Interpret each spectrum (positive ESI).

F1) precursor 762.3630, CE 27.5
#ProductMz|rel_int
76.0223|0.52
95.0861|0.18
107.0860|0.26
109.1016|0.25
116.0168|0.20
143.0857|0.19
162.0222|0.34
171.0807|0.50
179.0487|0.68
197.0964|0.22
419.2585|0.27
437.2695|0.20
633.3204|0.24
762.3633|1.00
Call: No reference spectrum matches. Formula: undetermined. Mass differences fit C5H7NO3 to 633.3204. Small ions: 143.0857 C11H11+, 109.1016 C8H13+, 107.0860 C8H11+, 95.0861 C7H11+.

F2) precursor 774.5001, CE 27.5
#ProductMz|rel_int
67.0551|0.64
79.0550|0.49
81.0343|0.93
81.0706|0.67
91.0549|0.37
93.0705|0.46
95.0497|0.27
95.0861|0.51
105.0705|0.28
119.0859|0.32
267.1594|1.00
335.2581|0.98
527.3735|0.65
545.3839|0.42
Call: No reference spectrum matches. Formula: undetermined. Small ions: 119.0859 C9H11+, 105.0705 C8H9+, 95.0861 C7H11+, 95.0497 C6H7O+, 93.0705 C7H9+, 91.0549 C7H7+, 81.0706 C6H9+, 81.0343 C5H5O+, 79.0550 C6H7+. Often a marker: 91.0549 (benzyl or tropylium); isomers are possible.

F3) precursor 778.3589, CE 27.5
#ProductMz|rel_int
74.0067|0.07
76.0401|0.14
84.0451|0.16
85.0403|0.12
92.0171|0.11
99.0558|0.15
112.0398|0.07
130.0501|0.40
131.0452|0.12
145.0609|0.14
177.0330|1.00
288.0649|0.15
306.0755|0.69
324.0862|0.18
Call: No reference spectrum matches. Formula: undetermined. Small ions: 145.0609 C5H9N2O3+, 130.0501 C5H8NO3+, 112.0398 C5H6NO2+, 99.0558 C4H7N2O+, 85.0403 C3H5N2O+, 84.0451 C4H6NO+, 76.0401 C2H6NO2+. Often a marker: 84.0451 (glutamate or glutamine fragment); isomers are possible.

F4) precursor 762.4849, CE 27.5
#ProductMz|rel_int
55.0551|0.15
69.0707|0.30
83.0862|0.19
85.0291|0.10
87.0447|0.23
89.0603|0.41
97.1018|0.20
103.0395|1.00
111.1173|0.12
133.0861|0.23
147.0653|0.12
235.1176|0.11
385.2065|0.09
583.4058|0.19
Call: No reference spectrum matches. Formula: undetermined. Small ions: 133.0861 C6H13O3+, 111.1173 C8H15+, 103.0395 C4H7O3+, 97.1018 C7H13+, 89.0603 C4H9O2+, 87.0447 C4H7O2+, 85.0291 C4H5O2+, 83.0862 C6H11+. Often a marker: 133.0861 (polyethylene glycol unit), 89.0603 (polyethylene glycol unit); isomers are possible.

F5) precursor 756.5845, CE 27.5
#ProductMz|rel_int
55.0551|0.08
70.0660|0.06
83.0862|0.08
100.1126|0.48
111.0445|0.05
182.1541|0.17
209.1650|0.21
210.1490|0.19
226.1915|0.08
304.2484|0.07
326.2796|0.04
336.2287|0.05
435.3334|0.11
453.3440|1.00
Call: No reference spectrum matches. Formula: undetermined. Small ions: 100.1126 C6H14N+, 83.0862 C6H11+.

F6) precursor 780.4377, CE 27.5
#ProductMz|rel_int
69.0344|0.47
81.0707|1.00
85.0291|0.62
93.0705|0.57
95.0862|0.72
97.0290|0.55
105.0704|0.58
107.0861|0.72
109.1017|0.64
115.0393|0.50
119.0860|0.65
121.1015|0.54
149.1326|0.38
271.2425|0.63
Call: Best ion formula, uncertain: C37H66NO16+.
Peak formulas, by exact mass: 271.2425 C20H31+; 149.1326 C11H17+; 121.1015 C9H13+; 119.0860 C9H11+; 115.0393 C5H7O3+; 109.1017 C8H13+; 107.0861 C8H11+; 105.0704 C8H9+; 97.0290 C5H5O2+; 95.0862 C7H11+; 93.0705 C7H9+; 85.0291 C4H5O2+; 81.0707 C6H9+; 69.0344 C4H5O+

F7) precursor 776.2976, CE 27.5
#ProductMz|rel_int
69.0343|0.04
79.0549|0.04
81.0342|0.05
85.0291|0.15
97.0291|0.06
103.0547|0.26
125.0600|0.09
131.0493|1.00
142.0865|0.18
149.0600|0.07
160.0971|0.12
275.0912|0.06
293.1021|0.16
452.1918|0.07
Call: Best ion formula, uncertain: C34H50NO19+.
Peak formulas, by exact mass: 452.1918 C22H30NO9+; 293.1021 C15H17O6+; 160.0971 C7H14NO3+; 149.0600 C9H9O2+; 131.0493 C9H7O+; 125.0600 C7H9O2+; 103.0547 C8H7+; 97.0291 C5H5O2+; 85.0291 C4H5O2+; 81.0342 C5H5O+; 69.0343 C4H5O+

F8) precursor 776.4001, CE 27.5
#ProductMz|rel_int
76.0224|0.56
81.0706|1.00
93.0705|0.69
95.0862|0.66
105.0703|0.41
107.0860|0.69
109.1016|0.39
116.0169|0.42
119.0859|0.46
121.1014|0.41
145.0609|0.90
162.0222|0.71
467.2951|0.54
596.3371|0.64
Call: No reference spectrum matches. Formula: undetermined. Mass differences fit C6H12O6 to 596.3371. Small ions: 145.0609 C5H9N2O3+, 121.1014 C9H13+, 119.0859 C9H11+, 109.1016 C8H13+, 107.0860 C8H11+, 105.0703 C8H9+, 95.0862 C7H11+, 93.0705 C7H9+, 81.0706 C6H9+.

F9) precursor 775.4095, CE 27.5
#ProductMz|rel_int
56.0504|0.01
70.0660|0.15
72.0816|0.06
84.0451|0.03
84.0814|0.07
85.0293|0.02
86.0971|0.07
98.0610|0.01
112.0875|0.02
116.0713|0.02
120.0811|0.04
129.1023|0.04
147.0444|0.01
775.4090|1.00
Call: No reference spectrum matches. Formula: undetermined. Small ions: 129.1023 C6H13N2O+, 120.0811 C8H10N+, 116.0713 C5H10NO2+, 112.0875 C5H10N3+, 86.0971 C5H12N+, 84.0814 C5H10N+, 84.0451 C4H6NO+. Often a marker: 120.0811 (phenylalanine immonium), 86.0971 (leucine or isoleucine immonium), 84.0814 (lysine or pipecolate immonium); isomers are possible.

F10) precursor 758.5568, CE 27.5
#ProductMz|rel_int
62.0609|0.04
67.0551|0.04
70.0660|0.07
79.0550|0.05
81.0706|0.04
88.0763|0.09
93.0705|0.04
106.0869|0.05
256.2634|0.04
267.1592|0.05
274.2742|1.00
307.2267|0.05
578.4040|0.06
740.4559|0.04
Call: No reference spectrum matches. Tentative formulas, best first: C45H76NO8+ 0.82. If right, neutral C45H75NO8, [M+H]+. Assuming C45H76NO8+: peaks explained: 307.2267 C19H31O3+, 274.2742 C16H36NO2+, 267.1592 C15H23O4+, 106.0869 C4H12NO2+, 88.0763 C4H10NO+, 81.0706 C6H9+, 79.0550 C6H7+, 70.0660 C4H8N+, 67.0551 C5H7+.

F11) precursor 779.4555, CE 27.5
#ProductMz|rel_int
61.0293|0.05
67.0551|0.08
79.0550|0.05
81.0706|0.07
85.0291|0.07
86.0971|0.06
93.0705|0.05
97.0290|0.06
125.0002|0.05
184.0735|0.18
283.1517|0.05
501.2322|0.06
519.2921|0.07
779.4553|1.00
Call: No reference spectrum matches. Formula: undetermined. Small ions: 97.0290 C5H5O2+, 93.0705 C7H9+, 86.0971 C5H12N+, 85.0291 C4H5O2+, 81.0706 C6H9+, 79.0550 C6H7+.

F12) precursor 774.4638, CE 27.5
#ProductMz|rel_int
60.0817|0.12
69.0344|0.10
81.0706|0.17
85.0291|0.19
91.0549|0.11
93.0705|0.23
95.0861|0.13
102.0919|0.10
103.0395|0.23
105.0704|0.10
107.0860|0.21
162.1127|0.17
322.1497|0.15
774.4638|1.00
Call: Best ion formula, uncertain: C39H68NO14+.
Peak formulas, by exact mass: 774.4638 precursor; 322.1497 C13H24NO8+; 162.1127 C7H16NO3+; 107.0860 C8H11+; 105.0704 C8H9+; 103.0395 C4H7O3+; 102.0919 C5H12NO+; 95.0861 C7H11+; 93.0705 C7H9+; 91.0549 C7H7+; 85.0291 C4H5O2+; 81.0706 C6H9+; 69.0344 C4H5O+; 60.0817 C3H10N+

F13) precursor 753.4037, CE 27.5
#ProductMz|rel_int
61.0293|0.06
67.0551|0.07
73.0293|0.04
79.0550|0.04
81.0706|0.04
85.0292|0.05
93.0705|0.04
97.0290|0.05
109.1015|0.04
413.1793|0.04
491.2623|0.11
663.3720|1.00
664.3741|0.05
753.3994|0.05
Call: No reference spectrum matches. Tentative formulas, best first: C37H62NaO14+ 0.20.

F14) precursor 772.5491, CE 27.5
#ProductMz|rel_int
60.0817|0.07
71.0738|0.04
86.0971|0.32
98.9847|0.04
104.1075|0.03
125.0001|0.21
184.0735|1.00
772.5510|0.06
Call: Likely the lipid PC 34:3;O (C42H78NO9P, [M+H]+).
Peak formulas, by exact mass: 772.5510 precursor; 184.0735 C5H15NO4P+; 125.0001 C2H6O4P+; 98.9847 H4O4P+; 86.0971 C5H12N+; 60.0817 C3H10N+

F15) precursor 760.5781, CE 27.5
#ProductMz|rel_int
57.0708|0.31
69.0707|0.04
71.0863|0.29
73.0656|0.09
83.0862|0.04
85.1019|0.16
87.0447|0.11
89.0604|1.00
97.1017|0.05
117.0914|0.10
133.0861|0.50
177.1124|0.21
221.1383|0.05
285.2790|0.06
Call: [M+NH4]+ of C38H78O13; a weak lead is CCCCCCCCCCCCCCOCCOCCOCCOCCOCCOCCOCCOCCOCCOCCOCCOCCO or something close to it. Likely class: Organooxygen compounds.
Peak formulas, by exact mass: 285.2790 C18H37O2+; 221.1383 C10H21O5+; 177.1124 C8H17O4+; 133.0861 C6H13O3+; 117.0914 C6H13O2+; 97.1017 C7H13+; 89.0604 C4H9O2+; 87.0447 C4H7O2+; 85.1019 C6H13+; 83.0862 C6H11+; 73.0656 C4H9O+; 71.0863 C5H11+; 69.0707 C5H9+; 57.0708 C4H9+
Chance of each structure for C38H78O13 [M+NH4]+: CCCCCCCCCCCCCCOCCOCCOCCOCCOCCOCCOCCOCCOCCOCCOCCOCCO, p=0.53; not listed, p=0.47

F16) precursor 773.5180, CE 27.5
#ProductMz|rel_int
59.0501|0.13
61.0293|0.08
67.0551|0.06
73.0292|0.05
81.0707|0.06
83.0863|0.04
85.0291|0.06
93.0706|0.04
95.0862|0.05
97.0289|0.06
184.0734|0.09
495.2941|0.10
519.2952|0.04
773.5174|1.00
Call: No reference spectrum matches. Formula: undetermined. Small ions: 97.0289 C5H5O2+, 95.0862 C7H11+, 93.0706 C7H9+, 85.0291 C4H5O2+, 83.0863 C6H11+, 73.0292 C3H5O2+.

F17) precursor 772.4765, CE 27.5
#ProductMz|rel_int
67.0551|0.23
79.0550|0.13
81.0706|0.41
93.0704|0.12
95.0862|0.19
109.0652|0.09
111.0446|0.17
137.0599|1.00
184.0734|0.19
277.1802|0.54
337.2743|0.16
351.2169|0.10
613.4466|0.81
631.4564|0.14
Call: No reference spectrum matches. Formula: undetermined. Small ions: 111.0446 C6H7O2+, 109.0652 C7H9O+, 95.0862 C7H11+, 93.0704 C7H9+, 81.0706 C6H9+, 79.0550 C6H7+.

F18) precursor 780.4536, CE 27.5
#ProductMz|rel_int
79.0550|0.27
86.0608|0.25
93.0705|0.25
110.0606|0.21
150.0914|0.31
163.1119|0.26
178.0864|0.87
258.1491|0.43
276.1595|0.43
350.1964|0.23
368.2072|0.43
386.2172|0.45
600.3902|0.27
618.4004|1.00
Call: Best ion formula, uncertain: C41H66NO13+.
Peak formulas, by exact mass: 618.4004 C35H56NO8+; 600.3902 C35H54NO7+; 386.2172 C19H32NO7+; 368.2072 C19H30NO6+; 350.1964 C19H28NO5+; 276.1595 C16H22NO3+; 258.1491 C16H20NO2+; 178.0864 C10H12NO2+; 163.1119 C11H15O+; 150.0914 C9H12NO+; 110.0606 C6H8NO+; 93.0705 C7H9+; 86.0608 C4H8NO+; 79.0550 C6H7+

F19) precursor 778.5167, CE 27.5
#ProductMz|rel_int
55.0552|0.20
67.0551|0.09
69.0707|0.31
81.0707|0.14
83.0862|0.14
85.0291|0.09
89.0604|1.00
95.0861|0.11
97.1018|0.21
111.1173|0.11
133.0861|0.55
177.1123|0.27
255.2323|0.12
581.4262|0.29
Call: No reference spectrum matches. Formula: undetermined. Small ions: 133.0861 C6H13O3+, 111.1173 C8H15+, 97.1018 C7H13+, 95.0861 C7H11+, 89.0604 C4H9O2+, 85.0291 C4H5O2+, 83.0862 C6H11+, 81.0707 C6H9+. Often a marker: 133.0861 (polyethylene glycol unit), 89.0604 (polyethylene glycol unit); isomers are possible.

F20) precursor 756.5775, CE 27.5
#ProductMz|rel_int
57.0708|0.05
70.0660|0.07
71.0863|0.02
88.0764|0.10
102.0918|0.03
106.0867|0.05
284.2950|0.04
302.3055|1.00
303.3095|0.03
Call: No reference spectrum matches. Tentative formulas, best first: C46H78NO7+ 0.77. If right, neutral C46H77NO7, [M+H]+. Assuming C46H78NO7+: assigned ions: 302.3055 C18H40NO2+, 284.2950 C18H38NO+, 106.0867 C4H12NO2+, 88.0764 C4H10NO+, 70.0660 C4H8N+, 57.0708 C4H9+.

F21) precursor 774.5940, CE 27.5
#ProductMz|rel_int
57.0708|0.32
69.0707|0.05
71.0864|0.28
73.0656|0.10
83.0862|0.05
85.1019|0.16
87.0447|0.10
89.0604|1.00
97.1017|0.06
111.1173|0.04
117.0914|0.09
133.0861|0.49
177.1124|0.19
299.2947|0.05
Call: Ion C39H84NO13+, likely [M+NH4]+ of C39H80O13; structure open.
Peak formulas, by exact mass: 299.2947 C19H39O2+; 177.1124 C8H17O4+; 133.0861 C6H13O3+; 117.0914 C6H13O2+; 97.1017 C7H13+; 89.0604 C4H9O2+; 87.0447 C4H7O2+; 85.1019 C6H13+; 83.0862 C6H11+; 73.0656 C4H9O+; 71.0864 C5H11+; 69.0707 C5H9+; 57.0708 C4H9+
Chance of each structure for C39H80O13 [M+NH4]+: CCCCCCCCCCCCCCCOCCOCCOCCOCCOCCOCCOCCOCCOCCOCCOCCOCCO, p=0.08; CCCCCCCCCCCCCOCC(C)OCC(C)OCCOCCOCCOCCOCCOCCOCCOCCOCCOCCO (in silico), p=0.03; CCCCCCCCCCCCOCC(C)OCC(C)OCC(C)OCCOCCOCCOCCOCCOCCOCCOCCOCCO (in silico), p=0.03; not listed, p=0.86

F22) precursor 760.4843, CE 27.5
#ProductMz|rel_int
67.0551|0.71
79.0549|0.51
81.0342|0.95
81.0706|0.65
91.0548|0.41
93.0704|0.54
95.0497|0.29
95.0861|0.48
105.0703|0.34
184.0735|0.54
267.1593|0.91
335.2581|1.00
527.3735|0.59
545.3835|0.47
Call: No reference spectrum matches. Formula: undetermined. Small ions: 105.0703 C8H9+, 95.0861 C7H11+, 95.0497 C6H7O+, 93.0704 C7H9+, 91.0548 C7H7+, 81.0706 C6H9+, 81.0342 C5H5O+, 79.0549 C6H7+. Often a marker: 91.0548 (benzyl or tropylium); isomers are possible.

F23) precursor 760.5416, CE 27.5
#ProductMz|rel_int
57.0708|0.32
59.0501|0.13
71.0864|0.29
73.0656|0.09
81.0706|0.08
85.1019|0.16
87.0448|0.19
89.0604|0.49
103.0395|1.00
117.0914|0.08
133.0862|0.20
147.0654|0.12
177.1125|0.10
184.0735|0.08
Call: [M+NH4]+ of C37H74O14; a weak lead is CCCCCCCCCCCCCOCCOCCOCCOCCOCCOCCOCCOCCOCCOCCOCCOCC(=O)O or something close to it. Likely class: Carboxylic acids and derivatives.
Peak formulas, by exact mass: 177.1125 C8H17O4+; 147.0654 C6H11O4+; 133.0862 C6H13O3+; 117.0914 C6H13O2+; 103.0395 C4H7O3+; 89.0604 C4H9O2+; 87.0448 C4H7O2+; 85.1019 C6H13+; 81.0706 C6H9+; 73.0656 C4H9O+; 71.0864 C5H11+; 59.0501 C3H7O+; 57.0708 C4H9+
Chance of each structure for C37H74O14 [M+NH4]+: CCCCCCCCCCCCCOCCOCCOCCOCCOCCOCCOCCOCCOCCOCCOCCOCC(=O)O, p=0.55; not listed, p=0.45

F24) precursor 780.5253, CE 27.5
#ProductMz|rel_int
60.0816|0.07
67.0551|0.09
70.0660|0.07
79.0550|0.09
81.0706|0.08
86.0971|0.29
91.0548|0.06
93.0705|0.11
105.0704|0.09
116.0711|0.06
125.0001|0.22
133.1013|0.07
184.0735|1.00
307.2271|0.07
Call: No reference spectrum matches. Formula: undetermined. Small ions: 133.1013 C10H13+, 116.0711 C5H10NO2+, 105.0704 C8H9+, 93.0705 C7H9+, 91.0548 C7H7+, 86.0971 C5H12N+, 81.0706 C6H9+, 79.0550 C6H7+.

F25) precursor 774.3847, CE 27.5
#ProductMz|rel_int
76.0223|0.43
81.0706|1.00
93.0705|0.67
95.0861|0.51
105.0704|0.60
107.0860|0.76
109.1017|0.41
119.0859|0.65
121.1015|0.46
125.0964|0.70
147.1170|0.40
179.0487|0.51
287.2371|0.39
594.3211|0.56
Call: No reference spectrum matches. Formula: undetermined. Mass differences fit C6H12O6 to 594.3211. Small ions: 147.1170 C11H15+, 125.0964 C8H13O+, 121.1015 C9H13+, 119.0859 C9H11+, 109.1017 C8H13+, 107.0860 C8H11+, 105.0704 C8H9+, 95.0861 C7H11+, 93.0705 C7H9+, 81.0706 C6H9+.

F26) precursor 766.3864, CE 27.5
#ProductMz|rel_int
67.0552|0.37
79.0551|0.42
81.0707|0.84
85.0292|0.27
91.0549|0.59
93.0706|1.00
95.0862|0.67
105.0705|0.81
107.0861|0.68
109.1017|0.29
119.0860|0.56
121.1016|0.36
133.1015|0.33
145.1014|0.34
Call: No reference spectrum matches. Formula: undetermined. Small ions: 145.1014 C11H13+, 133.1015 C10H13+, 121.1016 C9H13+, 119.0860 C9H11+, 109.1017 C8H13+, 107.0861 C8H11+, 105.0705 C8H9+, 95.0862 C7H11+, 93.0706 C7H9+, 91.0549 C7H7+, 85.0292 C4H5O2+, 81.0707 C6H9+. Often a marker: 91.0549 (benzyl or tropylium); isomers are possible.

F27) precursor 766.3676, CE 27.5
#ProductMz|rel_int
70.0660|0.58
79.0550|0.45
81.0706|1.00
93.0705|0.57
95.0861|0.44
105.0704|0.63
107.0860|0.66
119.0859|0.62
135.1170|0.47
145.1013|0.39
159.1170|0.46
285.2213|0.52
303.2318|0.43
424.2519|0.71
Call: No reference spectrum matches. Formula: undetermined. Small ions: 159.1170 C12H15+, 145.1013 C11H13+, 135.1170 C10H15+, 119.0859 C9H11+, 107.0860 C8H11+, 105.0704 C8H9+, 95.0861 C7H11+, 93.0705 C7H9+, 81.0706 C6H9+, 79.0550 C6H7+.

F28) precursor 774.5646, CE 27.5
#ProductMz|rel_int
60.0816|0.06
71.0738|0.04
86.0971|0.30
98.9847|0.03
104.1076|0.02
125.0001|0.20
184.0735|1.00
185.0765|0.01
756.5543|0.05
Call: Ion C42H81NO9P+, likely [M+H]+ of C42H80NO9P; structure open.
Peak formulas, by exact mass: 756.5543 C42H79NO8P+ (H2O lost); 184.0735 C5H15NO4P+; 125.0001 C2H6O4P+; 86.0971 C5H12N+; 60.0816 C3H10N+

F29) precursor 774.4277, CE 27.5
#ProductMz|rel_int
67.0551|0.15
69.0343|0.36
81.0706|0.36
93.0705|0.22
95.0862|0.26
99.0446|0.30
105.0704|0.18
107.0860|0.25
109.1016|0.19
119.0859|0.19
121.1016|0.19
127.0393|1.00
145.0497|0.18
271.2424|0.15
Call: Best ion formula, uncertain: C38H64NO15+.
Peak formulas, by exact mass: 271.2424 C20H31+; 145.0497 C6H9O4+; 127.0393 C6H7O3+; 121.1016 C9H13+; 119.0859 C9H11+; 109.1016 C8H13+; 107.0860 C8H11+; 105.0704 C8H9+; 99.0446 C5H7O2+; 95.0862 C7H11+; 93.0705 C7H9+; 81.0706 C6H9+; 69.0343 C4H5O+; 67.0551 C5H7+

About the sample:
Source given for the study: Lycium chinense
Instrument: Q Exactive
Dataset: Reference metabolome of Lycium chinense, several tissues, redundant spectra removed
